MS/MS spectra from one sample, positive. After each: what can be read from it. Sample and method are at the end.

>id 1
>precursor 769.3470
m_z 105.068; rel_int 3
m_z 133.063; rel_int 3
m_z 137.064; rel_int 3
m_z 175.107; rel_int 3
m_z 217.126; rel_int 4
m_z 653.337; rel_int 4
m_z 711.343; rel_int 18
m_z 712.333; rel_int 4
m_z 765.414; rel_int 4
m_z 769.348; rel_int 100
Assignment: No confident formula. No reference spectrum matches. It comes off at 186 s.

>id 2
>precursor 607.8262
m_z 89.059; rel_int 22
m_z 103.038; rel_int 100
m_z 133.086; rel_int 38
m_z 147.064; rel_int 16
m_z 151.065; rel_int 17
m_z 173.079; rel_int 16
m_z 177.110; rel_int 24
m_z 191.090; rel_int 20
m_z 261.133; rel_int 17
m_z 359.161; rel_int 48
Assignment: Low-mass fragments fit 103.038 C4H7O3+, 89.059 C4H9O2+. Often a marker: 89.059 (polyethylene glycol unit); isomers are possible. No confident formula. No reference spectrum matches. It comes off at 218 s.

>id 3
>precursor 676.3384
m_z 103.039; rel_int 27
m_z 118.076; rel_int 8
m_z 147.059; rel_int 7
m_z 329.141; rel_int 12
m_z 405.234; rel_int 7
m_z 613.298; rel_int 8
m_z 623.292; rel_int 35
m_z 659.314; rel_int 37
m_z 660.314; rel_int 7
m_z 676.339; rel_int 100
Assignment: Precursor loses NH3 to 659.314. Low-mass fragments fit 103.039 C4H7O3+. No confident formula. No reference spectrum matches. It comes off at 179 s.

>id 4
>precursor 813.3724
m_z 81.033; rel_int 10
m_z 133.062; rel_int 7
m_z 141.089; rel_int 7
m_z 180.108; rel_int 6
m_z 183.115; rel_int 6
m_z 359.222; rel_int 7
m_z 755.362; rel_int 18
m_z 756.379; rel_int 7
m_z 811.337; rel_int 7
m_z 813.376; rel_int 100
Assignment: No confident formula. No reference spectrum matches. It comes off at 191 s.

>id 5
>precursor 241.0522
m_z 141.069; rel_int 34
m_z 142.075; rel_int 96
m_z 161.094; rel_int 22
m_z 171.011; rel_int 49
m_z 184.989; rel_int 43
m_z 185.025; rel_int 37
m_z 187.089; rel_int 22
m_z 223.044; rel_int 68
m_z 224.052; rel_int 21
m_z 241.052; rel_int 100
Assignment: Precursor loses C4H8 to 184.989. No confident formula. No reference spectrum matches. It comes off at 136 s.

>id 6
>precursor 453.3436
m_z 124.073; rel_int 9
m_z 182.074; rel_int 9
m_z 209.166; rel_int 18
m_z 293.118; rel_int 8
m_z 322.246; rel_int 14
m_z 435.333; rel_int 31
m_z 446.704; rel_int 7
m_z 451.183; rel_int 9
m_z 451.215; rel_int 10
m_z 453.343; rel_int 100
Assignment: Tentative composition C24H45N4O4+. A better scan would help confirm this. It comes off at 169 s.

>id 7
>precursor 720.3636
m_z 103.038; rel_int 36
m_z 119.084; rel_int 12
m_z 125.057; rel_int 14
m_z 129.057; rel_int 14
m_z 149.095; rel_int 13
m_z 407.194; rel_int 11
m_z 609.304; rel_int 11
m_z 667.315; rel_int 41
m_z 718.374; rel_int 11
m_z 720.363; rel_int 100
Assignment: Low-mass fragments fit 103.038 C4H7O3+. Formula candidates: C43H50N3O7+ (78% of fragment height). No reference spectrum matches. It comes off at 183 s.

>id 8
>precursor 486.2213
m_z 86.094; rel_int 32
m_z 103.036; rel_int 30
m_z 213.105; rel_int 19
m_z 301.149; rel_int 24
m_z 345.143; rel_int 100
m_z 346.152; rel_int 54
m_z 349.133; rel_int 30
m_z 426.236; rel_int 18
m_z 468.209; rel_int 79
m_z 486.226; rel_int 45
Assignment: Precursor loses H2O to 468.209. Formula candidates: C26H30F2N3O4+ (72% of fragment height); C26H33FN3O3S+ (75% of fragment height). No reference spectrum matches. It comes off at 173 s.

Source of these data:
Source: Homo sapiens
Instrument: maXis impact HD
Study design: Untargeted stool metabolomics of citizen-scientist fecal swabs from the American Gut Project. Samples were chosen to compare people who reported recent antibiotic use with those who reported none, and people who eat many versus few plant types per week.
Material: stool (fecal swab)
Method: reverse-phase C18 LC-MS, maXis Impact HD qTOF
Extract: 90% ethanol-water
Data set: American Gut Phase 1 - Metabolomics
Accession: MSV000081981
